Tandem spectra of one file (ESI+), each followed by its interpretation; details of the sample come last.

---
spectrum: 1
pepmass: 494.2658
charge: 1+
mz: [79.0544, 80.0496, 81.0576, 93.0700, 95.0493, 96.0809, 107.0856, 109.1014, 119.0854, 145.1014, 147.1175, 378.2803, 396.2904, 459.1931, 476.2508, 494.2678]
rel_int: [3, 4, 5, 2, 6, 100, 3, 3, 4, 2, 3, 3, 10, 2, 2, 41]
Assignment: Fragments with one fitting formula: 96.0809 C6H10N+, 95.0493 C6H7O+. Tentative formulas, best first: C26H41NO6P+, score 0.11. It comes off at 466 s.

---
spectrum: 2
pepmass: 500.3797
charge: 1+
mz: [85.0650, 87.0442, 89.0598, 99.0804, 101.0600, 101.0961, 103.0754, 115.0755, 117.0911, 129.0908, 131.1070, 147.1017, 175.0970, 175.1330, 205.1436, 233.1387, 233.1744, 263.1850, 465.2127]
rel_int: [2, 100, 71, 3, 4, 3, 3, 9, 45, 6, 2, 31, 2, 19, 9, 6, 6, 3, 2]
label: [null, "C4H7O2+", "C4H9O2+", null, "C5H9O2+", null, null, "C6H11O2+", "C6H13O2+", "C7H13O2+", null, "C7H15O3+", null, "C9H19O3+", "C10H21O4+", "C11H21O5+", "C12H25O4+", null, null]
Assignment: Tentative composition C24H54NO9+. Estimated probability 0.57. It comes off at 471 s.

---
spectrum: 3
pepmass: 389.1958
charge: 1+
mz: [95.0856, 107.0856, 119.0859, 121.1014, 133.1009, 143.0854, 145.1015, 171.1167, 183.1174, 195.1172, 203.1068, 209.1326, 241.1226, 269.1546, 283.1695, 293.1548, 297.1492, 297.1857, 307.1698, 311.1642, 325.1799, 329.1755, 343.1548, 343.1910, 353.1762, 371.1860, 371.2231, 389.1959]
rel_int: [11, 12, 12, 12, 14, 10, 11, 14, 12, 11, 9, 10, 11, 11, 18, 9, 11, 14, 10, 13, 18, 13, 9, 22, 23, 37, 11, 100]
label: ["C7H11+", "C8H11+", "C9H11+", "C9H13+", "C10H13+", "C11H11+", "C11H13+", "C13H15+", "C14H15+", "C15H15+", "C13H15O2+", "C16H17+", "C16H17O2+", "C18H21O2+", "C19H23O2+", "C20H21O2+ (loss of C2H8O4)", "C19H21O3+ (loss of C3H8O3)", "C20H25O2+ (loss of C2H4O4)", "C21H23O2+ (loss of CH6O4)", "C20H23O3+ (loss of C2H6O3)", "C21H25O3+ (loss of CH2O2 + H2O)", "C20H25O4+ (loss of C2H4O2)", "C20H23O5+ (loss of C2H6O)", "C21H27O4+ (loss of CH2O2)", null, "C22H27O5+ (loss of H2O)", null, "C22H29O6+ (precursor)"]
Assignment: Ion C22H29O6+, likely [M+H]+ of C22H28O6; structure open. Estimated probability 0.77. It comes off at 472 s.

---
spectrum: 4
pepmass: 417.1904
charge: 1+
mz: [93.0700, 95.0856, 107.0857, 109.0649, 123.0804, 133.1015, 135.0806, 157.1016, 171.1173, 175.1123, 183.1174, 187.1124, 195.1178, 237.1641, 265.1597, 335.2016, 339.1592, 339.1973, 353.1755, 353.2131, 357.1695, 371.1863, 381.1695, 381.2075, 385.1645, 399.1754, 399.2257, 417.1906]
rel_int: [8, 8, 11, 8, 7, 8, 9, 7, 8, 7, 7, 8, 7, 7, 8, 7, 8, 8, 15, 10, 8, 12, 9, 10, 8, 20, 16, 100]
label: ["C7H9+", "C7H11+", "C8H11+", "C7H9O+", "C8H11O+", "C10H13+", "C9H11O+", "C12H13+", "C13H15+", "C12H15O+", "C14H15+", "C13H15O+", "C15H15+", "C18H21+", "C19H21O+", null, "C21H23O4+ (loss of C2H6O3)", null, "C22H25O4+ (loss of CH2O2 + H2O)", null, "C21H25O5+ (loss of C2H4O2)", "C22H27O5+ (loss of CH2O2)", "C23H25O5+ (loss of 2 H2O)", null, "C22H25O6+ (loss of CH4O)", null, null, "C23H29O7+ (precursor)"]
Assignment: Tentative composition C23H29O7+. Estimated probability 0.58. It comes off at 473 s.

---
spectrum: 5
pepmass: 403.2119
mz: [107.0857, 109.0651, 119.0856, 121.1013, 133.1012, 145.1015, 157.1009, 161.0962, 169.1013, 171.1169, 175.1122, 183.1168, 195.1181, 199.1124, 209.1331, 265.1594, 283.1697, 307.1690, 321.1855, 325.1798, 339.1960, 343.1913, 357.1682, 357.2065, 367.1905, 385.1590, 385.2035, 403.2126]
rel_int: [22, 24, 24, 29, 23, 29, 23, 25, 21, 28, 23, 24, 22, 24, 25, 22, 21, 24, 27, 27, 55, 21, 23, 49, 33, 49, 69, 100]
label: ["C8H11+", "C7H9O+", "C9H11+", "C9H13+", "C10H13+", "C11H13+", "C12H13+", "C11H13O+", "C13H13+", "C13H15+", "C12H15O+", "C14H15+", null, "C14H15O+", "C16H17+", "C19H21O+", "C19H23O2+", "C21H23O2+ (loss of C2H8O4)", "C22H25O2+ (loss of CH6O4)", "C21H25O3+ (loss of C2H6O3)", "C22H27O3+ (loss of CH2O2 + H2O)", "C21H27O4+ (loss of C2H4O2)", null, "C22H29O4+ (loss of CH2O2)", "C23H27O4+ (loss of 2 H2O)", null, null, "C23H31O6+ (precursor)"]
Assignment: Tentative composition C23H31O6+. Estimated probability 0.79. It comes off at 475 s.

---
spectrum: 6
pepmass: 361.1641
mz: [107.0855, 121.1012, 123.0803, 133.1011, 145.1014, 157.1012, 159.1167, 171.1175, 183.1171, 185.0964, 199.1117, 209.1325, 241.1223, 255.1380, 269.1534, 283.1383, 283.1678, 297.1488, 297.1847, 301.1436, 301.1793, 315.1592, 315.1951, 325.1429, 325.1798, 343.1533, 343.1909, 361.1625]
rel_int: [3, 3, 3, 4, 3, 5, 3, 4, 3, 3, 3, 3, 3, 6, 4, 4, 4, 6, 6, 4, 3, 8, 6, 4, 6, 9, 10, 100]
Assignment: Neutral losses: H2O to 343.1533, CH2O2 to 315.1592, C2H4O2 to 301.1436, CH2O2 + H2O to 297.1488. Fragments with one fitting formula: 171.1175 C13H15+, 159.1167 C12H15+, 157.1012 C12H13+, 145.1014 C11H13+, 133.1011 C10H13+, 123.0803 C8H11O+, 121.1012 C9H13+, 107.0855 C8H11+. It comes off at 479 s.

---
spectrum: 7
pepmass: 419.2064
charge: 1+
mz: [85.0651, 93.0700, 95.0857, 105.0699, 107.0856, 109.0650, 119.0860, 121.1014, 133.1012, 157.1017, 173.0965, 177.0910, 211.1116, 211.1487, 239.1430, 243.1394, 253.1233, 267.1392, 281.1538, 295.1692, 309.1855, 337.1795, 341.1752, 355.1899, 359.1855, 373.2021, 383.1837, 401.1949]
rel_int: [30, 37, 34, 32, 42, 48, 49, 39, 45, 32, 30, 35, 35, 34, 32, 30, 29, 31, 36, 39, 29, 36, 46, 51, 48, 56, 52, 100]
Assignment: Neutral losses: H2O to 401.1949, CH2O2 to 373.2021, C2H4O2 to 359.1855, CH2O2 + H2O to 355.1899. Fragments with one fitting formula: 157.1017 C12H13+, 133.1012 C10H13+, 121.1014 C9H13+, 119.0860 C9H11+, 109.0650 C7H9O+, 107.0856 C8H11+, 105.0699 C8H9+, 95.0857 C7H11+, 93.0700 C7H9+, 85.0651 C5H9O+. It comes off at 481 s.

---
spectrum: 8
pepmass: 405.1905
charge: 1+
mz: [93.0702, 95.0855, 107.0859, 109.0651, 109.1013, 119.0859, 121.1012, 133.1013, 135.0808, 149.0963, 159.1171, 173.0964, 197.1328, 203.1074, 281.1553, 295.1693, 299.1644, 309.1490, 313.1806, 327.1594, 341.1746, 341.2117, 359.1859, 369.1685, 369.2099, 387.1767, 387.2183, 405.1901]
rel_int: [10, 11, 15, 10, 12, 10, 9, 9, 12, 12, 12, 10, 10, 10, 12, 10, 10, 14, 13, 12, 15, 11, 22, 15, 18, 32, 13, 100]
label: ["C7H9+", "C7H11+", "C8H11+", "C7H9O+", "C8H13+", "C9H11+", "C9H13+", "C10H13+", "C9H11O+", "C10H13O+", "C12H15+", "C12H13O+", "C15H17+", "C13H15O2+", null, "C20H23O2+", "C19H23O3+", "C20H21O3+ (loss of C2H8O4)", "C20H25O3+ (loss of C2H4O4)", "C20H23O4+ (loss of C2H6O3)", "C21H25O4+ (loss of CH2O2 + H2O)", null, "C21H27O5+ (loss of CH2O2)", null, null, null, null, "C22H29O7+ (precursor)"]
Assignment: Tentative composition C22H29O7+. Estimated probability 0.89. It comes off at 485 s.

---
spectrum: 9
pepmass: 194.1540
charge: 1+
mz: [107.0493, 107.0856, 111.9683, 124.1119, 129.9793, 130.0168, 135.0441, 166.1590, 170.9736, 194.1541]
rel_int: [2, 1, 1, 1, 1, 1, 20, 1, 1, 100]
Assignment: Tentative composition C12H20NO+. It comes off at 487 s.

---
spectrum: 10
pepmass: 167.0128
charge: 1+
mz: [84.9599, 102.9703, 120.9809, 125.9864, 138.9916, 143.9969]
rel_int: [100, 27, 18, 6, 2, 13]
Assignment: Likely inorganic or metal-containing ion. Estimated probability 0.80. It comes off at 487 s.

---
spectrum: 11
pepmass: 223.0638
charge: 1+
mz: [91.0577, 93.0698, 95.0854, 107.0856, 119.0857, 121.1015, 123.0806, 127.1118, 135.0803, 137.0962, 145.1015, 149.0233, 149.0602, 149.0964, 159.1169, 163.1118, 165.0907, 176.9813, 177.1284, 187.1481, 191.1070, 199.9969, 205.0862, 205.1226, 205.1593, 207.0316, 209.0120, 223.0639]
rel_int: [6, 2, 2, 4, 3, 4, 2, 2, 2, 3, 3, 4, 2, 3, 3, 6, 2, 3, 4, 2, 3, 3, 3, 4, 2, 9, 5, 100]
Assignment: Tentative composition C9H19S3+. A better scan would help confirm this. It comes off at 489 s.

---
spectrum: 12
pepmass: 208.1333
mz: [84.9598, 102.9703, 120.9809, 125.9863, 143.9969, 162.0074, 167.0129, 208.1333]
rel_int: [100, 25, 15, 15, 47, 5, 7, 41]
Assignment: Tentative composition C12H18NO2+. Some main peaks are unassigned, so the spectrum may be mixed. It comes off at 490 s.

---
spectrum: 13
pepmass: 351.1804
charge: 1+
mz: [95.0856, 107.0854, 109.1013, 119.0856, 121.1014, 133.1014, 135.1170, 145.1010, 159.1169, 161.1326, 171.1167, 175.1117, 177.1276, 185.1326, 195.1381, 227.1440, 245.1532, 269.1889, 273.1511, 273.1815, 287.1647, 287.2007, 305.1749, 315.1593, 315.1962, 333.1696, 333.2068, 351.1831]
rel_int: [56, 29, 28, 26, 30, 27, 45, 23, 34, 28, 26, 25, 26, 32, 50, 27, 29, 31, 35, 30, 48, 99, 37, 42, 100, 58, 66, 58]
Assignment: Neutral losses: H2O to 333.1696, 2 H2O to 315.1593, CH2O2 to 305.1749, CH2O2 + H2O to 287.1647. Fragments with one fitting formula: 171.1167 C13H15+, 161.1326 C12H17+, 159.1169 C12H15+, 145.1010 C11H13+, 135.1170 C10H15+, 133.1014 C10H13+, 121.1014 C9H13+, 119.0856 C9H11+, 109.1013 C8H13+, 107.0854 C8H11+, 95.0856 C7H11+. It comes off at 491 s.

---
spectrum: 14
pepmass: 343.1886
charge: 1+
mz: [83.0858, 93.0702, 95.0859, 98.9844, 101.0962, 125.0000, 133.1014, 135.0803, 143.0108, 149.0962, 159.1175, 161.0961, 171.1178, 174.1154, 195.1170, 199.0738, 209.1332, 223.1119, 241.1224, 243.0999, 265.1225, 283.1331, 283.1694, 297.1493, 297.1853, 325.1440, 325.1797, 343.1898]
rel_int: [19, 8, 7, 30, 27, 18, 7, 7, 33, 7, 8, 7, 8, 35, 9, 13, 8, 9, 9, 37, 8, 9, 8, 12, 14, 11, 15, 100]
label: ["C6H11+", "C7H9+", "C7H11+", "H4O4P+", "C6H13O+", "C2H6O4P+", "C10H13+", "C9H11O+", "C2H8O5P+", "C10H13O+", "C12H15+", "C11H13O+", "C13H15+", null, null, "C6H16O5P+", null, null, null, "C8H20O6P+", null, null, null, null, null, null, null, "C14H32O7P+ (precursor)"]
Assignment: Tentatively bis(2-butoxyethyl) 2-hydroxyethyl phosphate, CCCCOCCOP(=O)(OCCO)OCCOCCCC or a related isomer (C14H31O7P, [M+H]+). Estimated probability 0.51. It comes off at 494 s.
Candidates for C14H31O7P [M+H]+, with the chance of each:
0.23 bis(2-butoxyethyl) 2-hydroxyethyl phosphate, CCCCOCCOP(=O)(OCCO)OCCOCCCC
0.77 none of these

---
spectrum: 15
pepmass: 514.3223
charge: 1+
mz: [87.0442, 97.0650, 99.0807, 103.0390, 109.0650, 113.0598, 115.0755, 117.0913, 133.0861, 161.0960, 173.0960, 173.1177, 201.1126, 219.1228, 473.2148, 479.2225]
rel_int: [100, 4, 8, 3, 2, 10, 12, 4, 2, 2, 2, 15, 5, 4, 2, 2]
label: ["C4H7O2+", null, "C6H11O+", null, null, "C6H9O2+", "C6H11O2+", null, null, null, null, "C9H17O3+", "C10H17O4+", null, null, null]
Assignment: Ion C23H48NO11+, likely [M+NH4]+ of C23H44O11; structure open. Estimated probability 0.88. It comes off at 500 s.

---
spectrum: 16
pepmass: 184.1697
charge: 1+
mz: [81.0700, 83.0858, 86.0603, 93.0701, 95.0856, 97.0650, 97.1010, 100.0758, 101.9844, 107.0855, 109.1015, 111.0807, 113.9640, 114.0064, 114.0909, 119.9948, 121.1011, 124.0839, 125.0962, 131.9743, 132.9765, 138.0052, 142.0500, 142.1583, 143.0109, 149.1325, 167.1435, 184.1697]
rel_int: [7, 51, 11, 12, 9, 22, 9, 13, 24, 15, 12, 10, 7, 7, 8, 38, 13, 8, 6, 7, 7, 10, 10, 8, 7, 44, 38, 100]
label: ["C6H9+", "C6H11+", "C4H8NO+ (loss of C7H14)", "C7H9+ (loss of C4H13NO)", "C7H11+ (loss of C4H11NO)", "C6H9O+ (loss of C5H13N)", "C7H13+ (loss of C4H9NO)", "C5H10NO+ (loss of C6H12)", null, "C8H11+ (loss of C3H11NO)", "C8H13+ (loss of C3H9NO)", "C7H11O+ (loss of C4H11N)", null, null, "C6H12NO+ (loss of C5H10)", null, "C9H13+ (loss of C2H9NO)", null, "C8H13O+ (loss of C3H9N)", null, null, null, null, "C9H20N+ (loss of C2H2O)", null, "C11H17+ (loss of H2O + NH3)", "C11H19O+ (loss of NH3)", "C11H22NO+ (precursor)"]
Assignment: Ion C11H22NO+, likely [M+H]+ of C11H21NO; structure open. Estimated probability 0.71. It comes off at 501 s.
Candidates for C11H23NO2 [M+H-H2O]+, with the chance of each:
0.18 3-hydroxyundecanamide, CCCCCCCCC(O)CC(N)=O
0.82 none of these

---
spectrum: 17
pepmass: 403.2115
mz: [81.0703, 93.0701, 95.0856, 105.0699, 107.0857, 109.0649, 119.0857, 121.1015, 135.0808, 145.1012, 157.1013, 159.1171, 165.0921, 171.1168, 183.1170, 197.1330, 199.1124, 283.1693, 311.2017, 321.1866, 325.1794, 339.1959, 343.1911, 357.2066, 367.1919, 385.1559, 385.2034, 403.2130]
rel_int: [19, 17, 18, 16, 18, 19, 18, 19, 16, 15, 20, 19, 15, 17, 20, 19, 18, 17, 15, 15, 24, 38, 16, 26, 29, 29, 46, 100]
label: ["C6H9+", "C7H9+", "C7H11+", "C8H9+", "C8H11+", "C7H9O+", "C9H11+", "C9H13+", "C9H11O+", "C11H13+", "C12H13+", "C12H15+", "C10H13O2+", "C13H15+", "C14H15+", "C15H17+", "C14H15O+", "C19H23O2+", "C21H27O2+ (loss of C2H4O4)", null, "C21H25O3+ (loss of C2H6O3)", "C22H27O3+ (loss of CH2O2 + H2O)", "C21H27O4+ (loss of C2H4O2)", "C22H29O4+ (loss of CH2O2)", "C23H27O4+ (loss of 2 H2O)", null, null, "C23H31O6+ (precursor)"]
Assignment: The ion is C23H31O6+. Estimated probability 0.99. It comes off at 501 s.

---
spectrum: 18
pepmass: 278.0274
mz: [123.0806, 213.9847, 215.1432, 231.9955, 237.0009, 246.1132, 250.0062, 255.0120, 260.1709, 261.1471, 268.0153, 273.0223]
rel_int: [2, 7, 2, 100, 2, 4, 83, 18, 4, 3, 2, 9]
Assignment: Likely metal adduct ion. Estimated probability 0.59. It comes off at 507 s.

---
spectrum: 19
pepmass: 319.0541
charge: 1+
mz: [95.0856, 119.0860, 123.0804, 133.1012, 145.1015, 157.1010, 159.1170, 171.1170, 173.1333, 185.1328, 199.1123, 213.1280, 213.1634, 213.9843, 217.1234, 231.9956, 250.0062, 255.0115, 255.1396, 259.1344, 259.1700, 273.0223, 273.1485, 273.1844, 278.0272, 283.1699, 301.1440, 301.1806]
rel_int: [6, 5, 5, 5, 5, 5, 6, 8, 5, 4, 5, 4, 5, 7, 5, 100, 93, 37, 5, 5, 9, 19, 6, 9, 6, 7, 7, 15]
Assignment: Fragments with one fitting formula: 95.0856 C7H11+. It comes off at 509 s.

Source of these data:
Mass spectrometer: Q Exactive
Method: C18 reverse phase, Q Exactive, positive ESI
Run type: pooled QC
Data set: Lab ETNP 2017 and 2018
